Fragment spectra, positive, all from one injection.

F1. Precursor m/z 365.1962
{74.0965, 18}
{97.0652, 26} <C6H9O+>
{107.0859, 21} <C8H11+>
{109.0651, 29} <C7H9O+>
{109.1010, 19} <C8H13+>
{113.0597, 18} <C6H9O2+>
{115.0755, 18} <C6H11O2+>
{119.0857, 18} <C9H11+>
{121.1012, 20} <C9H13+>
{123.0804, 43} <C8H11O+>
{135.0804, 21} <C9H11O+>
{151.0757, 21} <C9H11O2+>
{301.1802, 25} <C19H25O3+ (loss of CH2O2 + H2O)>
{319.1542, 22} <C18H23O5+ (loss of C2H6O)>
{329.1755, 36} <C20H25O4+ (loss of 2 H2O)>
{347.1482, 40}
{347.1861, 62} <C20H27O5+ (loss of H2O)>
{365.1953, 100} <precursor>
What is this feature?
Ion C20H29O6+, likely [M+H]+ of C20H28O6; structure open. Observed at 4.9 min.

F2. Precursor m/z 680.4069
{59.0492, 10} <C3H7O+>
{73.0285, 100} <C3H5O2+>
{87.0443, 29} <C4H7O2+>
{89.0599, 99} <C4H9O2+>
{99.0447, 6} <C5H7O2+>
{100.1123, 10}
{103.0390, 10} <C4H7O3+>
{107.0705, 6} <C4H11O3+>
{109.0647, 8} <C7H9O+>
{117.0550, 26} <C5H9O3+>
{131.0701, 6} <C6H11O3+>
{133.0860, 65}
{143.0343, 6} <C6H7O4+>
{177.1121, 19} <C8H17O4+>
{205.1075, 10} <C9H17O5+>
{210.1497, 12} <C12H20NO2+>
{221.1368, 6}
{680.4086, 9} <precursor>
What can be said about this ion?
Ion C29H62NO16+, likely [M+NH4]+ of C29H58O16; structure open. Class: Carboxylic acids and derivatives. Observed at 4.1 min.
Ranked candidates for C29H58O16 [M+NH4]+: O=COCCOCCOCCOCCOCCOCCOCCOCCOCCOCCOCCOCCOCCOCCO (in silico) 0.18; O=C(O)CCOCCOCCOCCOCCOCCOCCOCCOCCOCCOCCOCCOCCOCCO 0.07; COC(=O)COCCOCCOCCOCCOCCOCCOCCOCCOCCOCCOCCOCCOCCO 0.04; not listed 0.71

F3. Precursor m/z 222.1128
{58.0653, 3} <C3H8N+>
{60.0810, 3} <C3H10N+>
{119.0493, 2} <C8H7O+>
{152.0565, 2}
{160.0755, 2} <C10H10NO+ (loss of C2H6O2)>
{162.0545, 1} <C9H8NO2+ (loss of C3H8O)>
{163.0389, 10} <C9H7O3+ (loss of C3H9N)>
{163.0751, 3} <C10H11O2+ (loss of C2H5NO)>
{176.0699, 5} <C10H10NO2+ (loss of C2H6O)>
{176.1050, 2}
{178.0856, 4} <C10H12NO2+ (loss of C2H4O)>
{178.1219, 2} <C11H16NO+ (loss of CO2)>
{181.0259, 6}
{194.0794, 3}
{204.0641, 9}
{204.1020, 6} <C12H14NO2+ (loss of H2O)>
{204.1384, 3}
{222.1124, 100} <precursor>
Best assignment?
Ion C12H16NO3+, likely [M+H]+ of C12H15NO3; structure open. Observed at 1.2 min.

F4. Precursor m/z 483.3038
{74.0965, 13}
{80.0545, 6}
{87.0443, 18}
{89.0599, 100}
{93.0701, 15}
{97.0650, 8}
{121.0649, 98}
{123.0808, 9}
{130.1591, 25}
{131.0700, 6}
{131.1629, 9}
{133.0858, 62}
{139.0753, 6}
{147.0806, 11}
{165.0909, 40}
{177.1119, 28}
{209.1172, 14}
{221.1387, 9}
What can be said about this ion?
Low-mass fragments fit 130.1591 C8H20N+, 123.0808 C8H11O+, 93.0701 C7H9+, 89.0599 C4H9O2+, 87.0443 C4H7O2+, 74.0965 C4H12N+. Observed at 5.3 min.

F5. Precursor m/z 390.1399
{247.0971, 20} <C14H15O4+>
{249.0746, 22} <C13H13O5+>
{263.0553, 28} <C13H11O6+>
{263.0909, 29} <C14H15O5+>
{273.0760, 23} <C15H13O5+>
{291.0502, 34} <C14H11O7+ (loss of C2H13NO3)>
{291.0869, 50} <C15H15O6+ (loss of CH9NO4)>
{309.0606, 68} <C14H13O8+ (loss of C2H11NO2)>
{309.0974, 61} <C15H17O7+ (loss of CH7NO3)>
{319.0813, 44} <C16H15O7+ (loss of H9NO3)>
{327.0712, 51} <C14H15O9+ (loss of C2H9NO)>
{327.1080, 32} <C15H19O8+ (loss of CH5NO2)>
{337.0552, 69}
{337.0923, 92} <C16H17O8+ (loss of 2 H2O + NH3)>
{355.0654, 100}
{355.1029, 97} <C16H19O9+ (loss of H2O + NH3)>
{373.0727, 38}
{373.1166, 23}
Identity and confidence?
Ion C16H24NO10+, likely [M+NH4]+ of C16H20O10; structure open. Observed at 2.5 min.

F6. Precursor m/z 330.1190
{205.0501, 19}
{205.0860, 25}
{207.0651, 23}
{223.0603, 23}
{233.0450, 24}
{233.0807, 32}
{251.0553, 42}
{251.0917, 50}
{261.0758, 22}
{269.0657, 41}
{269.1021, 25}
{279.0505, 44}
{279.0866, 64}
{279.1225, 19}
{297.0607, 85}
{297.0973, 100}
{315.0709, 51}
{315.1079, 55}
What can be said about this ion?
The ion is C14H20NO8+. A better scan would help confirm this. Observed at 2.4 min.

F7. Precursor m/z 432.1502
{73.0285, 100} <C3H5O2+>
{89.0598, 23} <C4H9O2+>
{130.1590, 83}
{205.1077, 22}
{305.1030, 27}
{315.0867, 18}
{323.1137, 17}
{333.0977, 37}
{333.1350, 18}
{351.0713, 22} <C17H11N4O5+ (loss of C2H11NO2)>
{351.1086, 53} <C18H15N4O4+ (loss of CH7NO3)>
{361.0921, 32} <C19H13N4O4+ (loss of H9NO3)>
{361.1300, 22}
{369.1191, 17} <C18H17N4O5+ (loss of CH5NO2)>
{379.1030, 64} <C19H15N4O5+ (loss of 2 H2O + NH3)>
{379.1409, 23}
{397.1116, 59}
{397.1521, 22}
What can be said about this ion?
Tentative composition C19H22N5O7+. Observed at 3.0 min.

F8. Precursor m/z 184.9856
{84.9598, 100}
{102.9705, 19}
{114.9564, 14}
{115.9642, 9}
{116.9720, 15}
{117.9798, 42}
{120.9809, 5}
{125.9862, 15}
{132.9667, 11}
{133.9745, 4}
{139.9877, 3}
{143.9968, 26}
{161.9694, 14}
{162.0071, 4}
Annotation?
Likely inorganic or metal-containing ion. Observed at 0.7 min.

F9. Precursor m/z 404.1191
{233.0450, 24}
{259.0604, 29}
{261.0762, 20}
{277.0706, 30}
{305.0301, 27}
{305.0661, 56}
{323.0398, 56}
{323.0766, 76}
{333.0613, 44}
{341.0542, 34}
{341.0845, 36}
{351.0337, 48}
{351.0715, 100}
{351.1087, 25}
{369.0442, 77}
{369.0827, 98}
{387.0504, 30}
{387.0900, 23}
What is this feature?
Likely metal adduct ion. Observed at 1.3 min.

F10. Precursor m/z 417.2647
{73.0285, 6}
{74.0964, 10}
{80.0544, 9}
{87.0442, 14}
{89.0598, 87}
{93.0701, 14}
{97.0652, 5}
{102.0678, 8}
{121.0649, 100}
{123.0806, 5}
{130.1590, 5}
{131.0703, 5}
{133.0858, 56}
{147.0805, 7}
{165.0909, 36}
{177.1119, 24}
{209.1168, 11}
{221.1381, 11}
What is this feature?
Ranked ion formulas (unconfirmed): C25H37O5+ 0.76. Top candidate: [M+H]+ of C25H36O5. If C25H37O5+: peaks explained: 209.1168 C12H17O3+, 165.0909 C10H13O2+, 147.0805 C10H11O+, 131.0703 C6H11O3+, 123.0806 C8H11O+, 121.0649 C8H9O+, 97.0652 C6H9O+, 93.0701 C7H9+, 87.0442 C4H7O2+, 73.0285 C3H5O2+. Observed at 5.2 min.

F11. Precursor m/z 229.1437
{81.0700, 25} <C6H9+>
{95.0859, 14} <C7H11+>
{97.0651, 16} <C6H9O+>
{105.0702, 12} <C8H9+>
{107.0858, 12} <C8H11+>
{109.0649, 17} <C7H9O+>
{113.0599, 13} <C6H9O2+>
{119.0855, 11} <C9H11+>
{123.1169, 18} <C9H15+>
{147.1169, 68} <C11H15+ (loss of CH6O4)>
{157.1012, 14} <C12H13+ (loss of H8O4)>
{165.1274, 39} <C11H17O+ (loss of CH2O2 + H2O)>
{172.0630, 13}
{175.1116, 19} <C12H15O+ (loss of 3 H2O)>
{193.1227, 14} <C12H17O2+ (loss of 2 H2O)>
{201.1029, 27}
{211.1291, 10}
{229.1437, 100} <precursor>
What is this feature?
Probably FA 12:2;O2, C12H20O4, as [M+H]+. Observed at 5.1 min.

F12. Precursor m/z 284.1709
{73.0284, 78} <C3H5O2+>
{89.0598, 100} <C4H9O2+>
{117.0547, 20} <C5H9O3+>
{133.0858, 74}
{165.0544, 11}
{166.1587, 9}
{177.1126, 10} <C8H17O4+>
{220.0961, 15}
{221.0816, 16}
{238.1087, 17}
{239.1489, 92} <C10H23O6+ (loss of CH3NO)>
{248.0923, 14}
{249.0752, 13}
{249.1119, 14}
{266.1041, 36}
{266.1397, 13}
{267.0865, 24}
{267.1472, 18}
Annotation?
[M+NH4]+ of C11H22O7; best candidate, uncertain: COC(=O)COCCOCCOCCOCCO. A better scan would help confirm this. Observed at 3.1 min.
Ranked candidates for C11H22O7 [M+NH4]+: COC(=O)COCCOCCOCCOCCO 0.63; not listed 0.37

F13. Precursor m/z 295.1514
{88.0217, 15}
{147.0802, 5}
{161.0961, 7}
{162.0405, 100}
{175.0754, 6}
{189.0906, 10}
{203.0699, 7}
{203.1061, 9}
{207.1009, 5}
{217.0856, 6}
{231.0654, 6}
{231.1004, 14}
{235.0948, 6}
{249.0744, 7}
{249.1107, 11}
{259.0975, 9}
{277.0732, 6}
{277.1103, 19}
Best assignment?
Tentative composition C14H24NaO5+. This ion alone may not settle the call. Much of the strong signal is not assigned to this ion. Observed at 3.1 min.

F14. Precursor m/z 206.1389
{55.0545, 4} <C4H7+>
{60.0443, 3} <C2H6NO+>
{80.0496, 5} <C5H6N+>
{83.0491, 5} <C5H7O+>
{88.0757, 10} <C4H10NO+>
{101.0603, 9} <C5H9O2+>
{106.0866, 17} <C4H12NO2+>
{111.0444, 4} <C6H7O2+ (loss of C3H13NO2)>
{128.0705, 5} <C6H10NO2+ (loss of C3H10O2)>
{136.0614, 5} <C4H10NO4+ (loss of C5H10)>
{153.9552, 3}
{162.0914, 13}
{164.9426, 4}
{170.0808, 5}
{188.0134, 3}
{188.0915, 6}
{188.1275, 12} <C9H18NO3+ (loss of H2O)>
{206.1385, 100} <precursor>
Identity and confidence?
Tentative composition C9H20NO4+. Observed at 1.1 min.

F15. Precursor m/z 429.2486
{57.0701, 9} <C4H9+>
{74.0965, 21}
{89.0598, 9} <C4H9O2+>
{97.0654, 8} <C6H9O+>
{101.0600, 6} <C5H9O2+>
{109.1014, 6} <C8H13+>
{115.0758, 5} <C6H11O2+>
{119.0493, 6} <C8H7O+>
{121.1015, 5} <C9H13+>
{123.0806, 11} <C8H11O+>
{130.1589, 11}
{181.0493, 8} <C9H9O4+>
{191.1068, 6} <C12H15O2+>
{209.1172, 40} <C12H17O3+>
{237.1124, 100} <C13H17O4+>
{293.1747, 39} <C17H25O4+>
{355.1790, 9}
{411.2384, 33} <C22H35O7+ (loss of H2O)>
Best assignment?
Ion C22H37O8+, likely [M+H]+ of C22H36O8; structure open. Observed at 5.8 min.

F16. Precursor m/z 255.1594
{57.0701, 15} <C4H9+>
{95.0858, 48} <C7H11+>
{97.0651, 81} <C6H9O+>
{99.0443, 47} <C5H7O2+>
{99.0806, 19} <C6H11O+>
{101.0600, 11} <C5H9O2+>
{109.1014, 39} <C8H13+>
{121.1013, 13} <C9H13+>
{123.0805, 38} <C8H11O+>
{137.0960, 37} <C9H13O+>
{139.0752, 16} <C8H11O2+>
{141.0908, 14} <C8H13O2+>
{149.1324, 11} <C11H17+>
{151.1479, 11} <C11H19+>
{195.1377, 100} <C12H19O2+ (loss of C2H4O2)>
{237.1484, 10} <C14H21O3+ (loss of H2O)>
{237.1854, 9}
{255.1596, 23} <precursor>
What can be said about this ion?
The ion is C14H23O4+. A better scan would help confirm this. Observed at 6.0 min.

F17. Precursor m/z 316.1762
{58.0653, 35} <C3H8N+>
{87.0442, 100} <C4H7O2+>
{123.1169, 13} <C9H15+>
{159.0652, 13} <C7H11O4+>
{175.0965, 27} <C8H15O4+>
{176.0919, 18} <C7H14NO4+>
{216.1232, 60} <C10H18NO4+>
{217.0859, 16} <C13H13O3+ (loss of C2H13NO3)>
{235.0605, 15}
{235.0965, 22} <C13H15O4+ (loss of C2H11NO2)>
{253.0707, 21}
{253.1074, 14} <C13H17O5+ (loss of C2H9NO)>
{263.0916, 22}
{281.0663, 36}
{281.1023, 53}
{299.0763, 27}
{299.1130, 35}
{316.1758, 69} <precursor>
Identity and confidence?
Tentative composition C15H26NO6+. Observed at 2.7 min.

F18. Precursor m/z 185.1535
{61.0286, 15} <C2H5O2+>
{69.0699, 27} <C5H9+>
{83.0856, 22} <C6H11+>
{84.9598, 30}
{85.0649, 32} <C5H9O+>
{95.0858, 12} <C7H11+ (loss of C4H10O2)>
{97.0651, 8} <C6H9O+ (loss of C5H12O)>
{107.0859, 20} <C8H11+ (loss of C3H10O2)>
{109.1014, 29} <C8H13+ (loss of C3H8O2)>
{114.9564, 10}
{116.9721, 12}
{117.9799, 32}
{121.1013, 11} <C9H13+ (loss of C2H8O2)>
{123.1169, 100} <C9H15+ (loss of C2H6O2)>
{127.1117, 21} <C8H15O+ (loss of C3H6O)>
{149.1325, 20} <C11H17+ (loss of 2 H2O)>
{161.9696, 9}
{167.1430, 34} <C11H19O+ (loss of H2O)>
Annotation?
Ion C11H21O2+, likely [M+H]+ of C11H20O2; structure open. Observed at 5.5 min.

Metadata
Study organism: Cyanobacteria
Instrument: Q Exactive
Study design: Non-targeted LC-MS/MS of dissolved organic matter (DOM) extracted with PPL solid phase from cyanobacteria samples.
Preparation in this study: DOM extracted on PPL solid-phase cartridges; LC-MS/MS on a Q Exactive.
Material: dissolved organic matter PPL extract
Extract: PPL solid phase extraction
Project: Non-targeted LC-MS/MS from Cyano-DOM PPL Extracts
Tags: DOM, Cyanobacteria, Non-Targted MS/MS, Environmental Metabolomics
